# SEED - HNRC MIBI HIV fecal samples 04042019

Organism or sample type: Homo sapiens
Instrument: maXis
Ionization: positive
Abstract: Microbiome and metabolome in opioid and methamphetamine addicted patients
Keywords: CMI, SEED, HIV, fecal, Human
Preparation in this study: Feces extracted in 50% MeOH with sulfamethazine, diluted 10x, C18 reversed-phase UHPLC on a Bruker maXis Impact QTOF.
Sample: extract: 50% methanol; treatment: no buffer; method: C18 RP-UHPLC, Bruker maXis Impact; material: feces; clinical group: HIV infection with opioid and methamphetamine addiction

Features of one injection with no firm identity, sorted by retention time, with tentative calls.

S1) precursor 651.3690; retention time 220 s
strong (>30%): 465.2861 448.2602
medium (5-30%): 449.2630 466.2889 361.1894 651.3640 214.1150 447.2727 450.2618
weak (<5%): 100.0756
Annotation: [M+H]+ of C35H50N6O4S; a weak lead is CN(Cc1csc(C(C)(C)O)n1)C(=O)NC(CCN1CCOCC1)C(=O)NC(CCC(N)Cc1ccccc1)Cc1ccccc1 or something close to it. Estimated probability 0.52.
Peaks:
- 100.0756 C5H10NO+
- 651.3640 C35H51N6O4S+ (precursor)
Ranked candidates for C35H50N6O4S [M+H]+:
- 0.27 CC(CO)c1nc(CN(C)C(=O)NC(CCN2CCOCC2)C(=O)NC(CCC(N)Cc2ccccc2)Cc2ccccc2)cs1
- 0.07 CN(Cc1csc(C(C)(C)O)n1)C(=O)NC(CCN1CCOCC1)C(=O)NC(CCC(N)Cc1ccccc1)Cc1ccccc1
- 0.66 not listed

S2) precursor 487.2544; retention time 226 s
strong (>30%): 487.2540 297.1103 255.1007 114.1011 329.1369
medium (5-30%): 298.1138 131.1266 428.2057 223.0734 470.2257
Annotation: Precursor loses NH3 to 470.2257. Small ions: 131.1266 C5H15N4+. Ranked ion formulas (unconfirmed): C25H35N4O6+, score 0.23. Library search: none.

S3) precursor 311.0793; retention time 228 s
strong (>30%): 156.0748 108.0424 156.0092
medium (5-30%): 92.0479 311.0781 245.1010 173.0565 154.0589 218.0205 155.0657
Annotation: [M+H]+ of C12H14N4O4S, probably Sulfadimethoxine, COc1cc(NS(=O)(=O)c2ccc(N)cc2)nc(OC)n1. Class: Benzene and substituted derivatives. Estimated probability 0.79.
Peaks:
- 92.0479 C6H6N+ (piece *c1ccc(N)cc1)
- 108.0424 C6H6NO+
- 154.0589 C6H8N3O2+ (piece *Nc1cc(OC)nc(OC)n1)
- 156.0092 C6H6NO2S+ (piece *S(=O)(=O)c1ccc(N)cc1)
- 156.0748 C6H10N3O2+ (piece *Nc1cc(OC)nc(OC)n1)
- 173.0565 C9H7N3O+•
- 218.0205 C6H8N3O4S+ (piece *S(=O)(=O)Nc1cc(OC)nc(OC)n1)
- 245.1010 C12H13N4O2+ (loss of H2O2S)
- 311.0781 C12H15N4O4S+ (precursor)
Ranked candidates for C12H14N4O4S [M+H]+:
- 0.79 Sulfadimethoxine, COc1cc(NS(=O)(=O)c2ccc(N)cc2)nc(OC)n1
- 0.09 sulphamoprine, COc1cc(OC)nc(NS(=O)(=O)c2ccc(N)cc2)n1
- 0.05 Sulfadoxine, COc1ncnc(NS(=O)(=O)c2ccc(N)cc2)c1OC
- 0.07 not listed

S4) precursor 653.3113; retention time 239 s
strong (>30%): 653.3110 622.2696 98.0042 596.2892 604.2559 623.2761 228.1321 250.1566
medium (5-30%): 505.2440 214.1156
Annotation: Formula: undetermined. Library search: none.

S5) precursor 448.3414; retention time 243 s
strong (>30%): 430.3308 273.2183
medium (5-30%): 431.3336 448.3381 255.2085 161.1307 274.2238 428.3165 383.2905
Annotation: The ion is C27H46NO4+.

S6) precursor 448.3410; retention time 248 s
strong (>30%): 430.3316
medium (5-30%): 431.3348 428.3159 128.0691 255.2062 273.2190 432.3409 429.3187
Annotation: The ion is C27H46NO4+.

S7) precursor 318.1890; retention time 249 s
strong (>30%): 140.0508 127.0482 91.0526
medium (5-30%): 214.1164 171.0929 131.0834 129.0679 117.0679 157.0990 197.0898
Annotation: Small ions: 127.0482 C5H7N2O2+, 117.0679 C9H9+, 91.0526 C7H7+. Formula: undetermined. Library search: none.

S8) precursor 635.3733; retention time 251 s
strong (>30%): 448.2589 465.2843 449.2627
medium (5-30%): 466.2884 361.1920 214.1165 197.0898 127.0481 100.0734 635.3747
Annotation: [M+H]+ of C35H50N6O3S, probably CC(C)c1nc(CN(C)C(=O)NC(CCN2CCOCC2)C(=O)NC(CCC(N)Cc2ccccc2)Cc2ccccc2)cs1. Class: Carboxylic acids and derivatives. Estimated probability 0.77.
Peaks:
- 127.0481 C5H7N2O2+
- 197.0898 C9H13N2O3+
- 214.1165 C9H16N3O3+
Ranked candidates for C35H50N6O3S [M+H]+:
- 0.77 CC(C)c1nc(CN(C)C(=O)NC(CCN2CCOCC2)C(=O)NC(CCC(N)Cc2ccccc2)Cc2ccccc2)cs1
- 0.23 not listed

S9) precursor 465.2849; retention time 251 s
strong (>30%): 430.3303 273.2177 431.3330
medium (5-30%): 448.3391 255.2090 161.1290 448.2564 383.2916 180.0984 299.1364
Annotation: Ion formula probably C27H37N4O3+. A better scan would help confirm this. Some main peaks are unassigned, so the spectrum may be mixed.

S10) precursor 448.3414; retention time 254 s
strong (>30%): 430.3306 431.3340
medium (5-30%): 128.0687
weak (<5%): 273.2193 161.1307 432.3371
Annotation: The ion is C27H46NO4+.

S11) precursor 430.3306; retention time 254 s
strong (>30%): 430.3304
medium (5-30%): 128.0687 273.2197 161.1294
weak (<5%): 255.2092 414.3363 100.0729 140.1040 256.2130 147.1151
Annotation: Ranked ion formulas (unconfirmed): C27H44NO3+, score 0.93. Assuming C27H44NO3+: assigned ions: 273.2197 C19H29O+, 255.2092 C19H27+, 147.1151 C11H15+, 128.0687 C6H10NO2+. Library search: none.

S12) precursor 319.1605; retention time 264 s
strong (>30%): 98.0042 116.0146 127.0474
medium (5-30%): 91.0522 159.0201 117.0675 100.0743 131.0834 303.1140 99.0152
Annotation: Small ions: 131.0834 C10H11+. Formula: undetermined. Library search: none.

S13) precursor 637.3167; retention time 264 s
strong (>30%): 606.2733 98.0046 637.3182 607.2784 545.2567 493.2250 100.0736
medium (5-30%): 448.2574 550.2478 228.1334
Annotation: Precursor loses CH5N to 606.2733. Formula: undetermined. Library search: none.

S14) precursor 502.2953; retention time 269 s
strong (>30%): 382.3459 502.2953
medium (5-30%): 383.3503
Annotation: Ion formula probably C27H45NNaO4S+. Another ion of the same compound would help confirm this.

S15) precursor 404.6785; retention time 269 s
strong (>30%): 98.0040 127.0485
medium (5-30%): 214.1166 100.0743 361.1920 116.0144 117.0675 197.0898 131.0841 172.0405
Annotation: Small ions: 131.0841 C10H11+, 127.0485 C5H7N2O2+. Formula: undetermined. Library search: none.

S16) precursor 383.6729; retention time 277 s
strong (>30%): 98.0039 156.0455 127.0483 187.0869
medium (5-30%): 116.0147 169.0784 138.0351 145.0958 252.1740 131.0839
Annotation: Small ions: 131.0839 C10H11+, 127.0483 C5H7N2O2+. Formula: undetermined. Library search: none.

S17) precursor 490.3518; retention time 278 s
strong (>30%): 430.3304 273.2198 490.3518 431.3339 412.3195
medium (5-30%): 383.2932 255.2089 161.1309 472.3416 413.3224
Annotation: The ion is C29H48NO5+.

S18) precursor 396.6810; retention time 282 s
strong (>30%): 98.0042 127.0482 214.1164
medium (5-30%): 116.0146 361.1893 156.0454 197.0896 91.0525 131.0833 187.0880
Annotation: Small ions: 131.0833 C10H11+, 127.0482 C5H7N2O2+, 91.0525 C7H7+. Formula: undetermined. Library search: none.

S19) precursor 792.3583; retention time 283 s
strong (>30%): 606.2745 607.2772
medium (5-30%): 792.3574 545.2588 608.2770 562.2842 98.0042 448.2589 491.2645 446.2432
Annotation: Tentatively CN(Cc1csc(C(C)(C)O)n1)C(=O)NC(CCN1CCOCC1)C(=O)NC(CCC(Cc1ccccc1)NC(=O)OCc1cncs1)Cc1ccccc1 (C40H53N7O6S2, [M+H]+). Class: Carboxylic acids and derivatives. Estimated probability 0.60.
Peaks:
- 98.0042 C4H4NS+
- 792.3574 C40H54N7O6S2+ (precursor)
Ranked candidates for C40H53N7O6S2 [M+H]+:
- 0.60 CN(Cc1csc(C(C)(C)O)n1)C(=O)NC(CCN1CCOCC1)C(=O)NC(CCC(Cc1ccccc1)NC(=O)OCc1cncs1)Cc1ccccc1
- 0.04 CC(CO)c1nc(CN(C)C(=O)NC(CCN2CCOCC2)C(=O)NC(CCC(Cc2ccccc2)NC(=O)OCc2cncs2)Cc2ccccc2)cs1 (in silico)
- 0.36 not listed

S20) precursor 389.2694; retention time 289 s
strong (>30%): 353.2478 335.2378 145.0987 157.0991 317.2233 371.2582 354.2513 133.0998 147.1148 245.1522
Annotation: The ion is C24H37O4+. Estimated probability 1.00.
Peaks:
- 133.0998 C10H13+
- 145.0987 C11H13+
- 147.1148 C11H15+
- 157.0991 C12H13+
- 245.1522 C16H21O2+ (loss of C8H16O2)
- 317.2233 C24H29+ (loss of H8O4)

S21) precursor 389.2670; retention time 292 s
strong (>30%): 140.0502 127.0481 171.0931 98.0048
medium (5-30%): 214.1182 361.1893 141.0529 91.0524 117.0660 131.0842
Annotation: The ion is C24H37O4+. A better scan would help confirm this. Some main peaks are unassigned, so the spectrum may be mixed.

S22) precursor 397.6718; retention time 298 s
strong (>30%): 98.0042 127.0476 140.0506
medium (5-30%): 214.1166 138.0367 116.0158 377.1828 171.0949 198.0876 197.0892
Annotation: Formula: undetermined. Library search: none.

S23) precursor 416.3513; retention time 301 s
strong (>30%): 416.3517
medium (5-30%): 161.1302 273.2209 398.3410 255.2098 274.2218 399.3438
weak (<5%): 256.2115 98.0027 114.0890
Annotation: Small ions: 161.1302 C12H17+. Formula: undetermined. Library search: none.

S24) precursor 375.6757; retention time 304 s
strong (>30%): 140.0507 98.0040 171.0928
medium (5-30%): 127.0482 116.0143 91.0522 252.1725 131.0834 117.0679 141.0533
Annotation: Small ions: 131.0834 C10H11+, 127.0482 C5H7N2O2+, 117.0679 C9H9+. Formula: undetermined. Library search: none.

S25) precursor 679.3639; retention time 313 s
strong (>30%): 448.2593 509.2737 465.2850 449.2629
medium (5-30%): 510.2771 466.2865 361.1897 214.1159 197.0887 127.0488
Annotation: [M+H]+ of C36H50N6O5S; a weak lead is CC(C)c1nc(CN(C)C(=O)NC(CCN2CCOCC2)C(=O)NC(CCC(Cc2ccccc2)NC(=O)O)Cc2ccccc2)cs1 or something close to it. Class: Carboxylic acids and derivatives. Estimated probability 0.52.
Peaks:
- 127.0488 C5H7N2O2+
- 214.1159 C9H16N3O3+
Ranked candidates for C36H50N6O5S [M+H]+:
- 0.39 CC(C)c1nc(CN(C)C(=O)NC(CCN2CCOCC2)C(=O)NC(CCC(Cc2ccccc2)NC(=O)O)Cc2ccccc2)cs1
- 0.61 not listed

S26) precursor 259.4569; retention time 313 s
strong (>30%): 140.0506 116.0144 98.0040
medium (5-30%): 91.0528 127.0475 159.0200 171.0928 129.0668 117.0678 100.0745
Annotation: Formula: undetermined. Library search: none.

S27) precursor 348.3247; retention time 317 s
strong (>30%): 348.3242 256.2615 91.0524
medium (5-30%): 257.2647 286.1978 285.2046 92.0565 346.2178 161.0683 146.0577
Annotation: Ranked ion formulas (unconfirmed): C23H42NO+, score 0.81. The first would be C23H41NO as [M+H]+. Assuming C23H42NO+: main product ions: 256.2615 C16H34NO+, 91.0524 C7H7+. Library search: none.

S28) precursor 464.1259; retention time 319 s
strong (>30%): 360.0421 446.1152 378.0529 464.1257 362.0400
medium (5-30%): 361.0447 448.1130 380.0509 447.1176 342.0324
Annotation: Ion formula probably C23H24ClFNO6+. A better scan would help confirm this.

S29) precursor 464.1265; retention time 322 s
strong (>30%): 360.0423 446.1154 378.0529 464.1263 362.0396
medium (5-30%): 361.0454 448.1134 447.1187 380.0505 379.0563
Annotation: Ion formula probably C23H24ClFNO6+. A better scan would help confirm this.

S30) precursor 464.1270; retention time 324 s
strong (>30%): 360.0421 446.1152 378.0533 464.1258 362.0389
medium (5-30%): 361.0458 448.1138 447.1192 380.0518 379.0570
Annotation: Ion formula probably C23H24ClFNO6+. A better scan would help confirm this.

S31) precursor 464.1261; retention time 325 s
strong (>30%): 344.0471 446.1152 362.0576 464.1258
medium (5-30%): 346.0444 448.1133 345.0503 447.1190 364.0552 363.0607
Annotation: The ion is C23H24ClFNO6+. A better scan would help confirm this.

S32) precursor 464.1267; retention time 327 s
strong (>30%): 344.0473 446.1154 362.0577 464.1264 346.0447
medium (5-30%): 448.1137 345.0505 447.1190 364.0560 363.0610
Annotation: Ion formula probably C23H24ClFNO6+. A better scan would help confirm this.

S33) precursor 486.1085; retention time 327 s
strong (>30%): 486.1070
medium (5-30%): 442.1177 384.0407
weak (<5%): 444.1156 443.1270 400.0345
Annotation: Ion formula probably C23H23ClFNNaO6+. Another ion of the same compound would help confirm this.

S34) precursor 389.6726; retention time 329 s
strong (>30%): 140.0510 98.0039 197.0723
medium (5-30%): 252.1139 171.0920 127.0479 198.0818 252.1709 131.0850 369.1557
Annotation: Small ions: 131.0850 C10H11+. Formula: undetermined. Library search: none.
